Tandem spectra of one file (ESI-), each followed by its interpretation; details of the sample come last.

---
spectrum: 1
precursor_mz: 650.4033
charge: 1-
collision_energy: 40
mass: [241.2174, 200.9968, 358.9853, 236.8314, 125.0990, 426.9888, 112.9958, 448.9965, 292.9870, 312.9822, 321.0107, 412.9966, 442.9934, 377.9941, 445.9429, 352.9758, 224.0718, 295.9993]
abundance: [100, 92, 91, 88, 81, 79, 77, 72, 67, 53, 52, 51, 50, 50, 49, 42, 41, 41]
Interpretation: Ion formula probably C32H61NO10P-. Some main peaks are unassigned, so the spectrum may be mixed. Retention time: 661 s.

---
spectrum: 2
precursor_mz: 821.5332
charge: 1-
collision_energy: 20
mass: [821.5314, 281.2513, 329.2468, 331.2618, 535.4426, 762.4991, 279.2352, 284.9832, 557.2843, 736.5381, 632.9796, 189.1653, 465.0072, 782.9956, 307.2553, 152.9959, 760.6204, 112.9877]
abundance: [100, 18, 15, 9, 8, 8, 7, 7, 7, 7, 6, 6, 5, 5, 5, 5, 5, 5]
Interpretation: Ion formula probably C46H78O10P-. Retention time: 665 s.

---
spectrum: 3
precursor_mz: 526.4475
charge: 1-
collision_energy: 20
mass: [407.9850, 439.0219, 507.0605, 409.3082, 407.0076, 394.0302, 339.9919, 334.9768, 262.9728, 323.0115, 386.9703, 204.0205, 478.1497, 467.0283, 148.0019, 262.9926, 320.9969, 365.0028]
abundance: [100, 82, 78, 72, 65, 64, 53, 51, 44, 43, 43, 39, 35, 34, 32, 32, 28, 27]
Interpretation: Ion formula probably C31H60NO5-. This scan alone may not settle the call. Some main peaks are unassigned, so the spectrum may be mixed. Retention time: 663 s.

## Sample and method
Acquired on: Agilent 6560 Ion Mobility
Run type: pooled QC
Method: negative mode, DDA, reversed phase lipidomics
Sample metadata: material: Kidney; chromatography: Reversed phase; Thermo Hypersil GOLD aQ (100 x 2.1mm,1.9um)
Data set: Hypertonic stress promotes intracellular lipid accumulation via glutamine anaplerosis
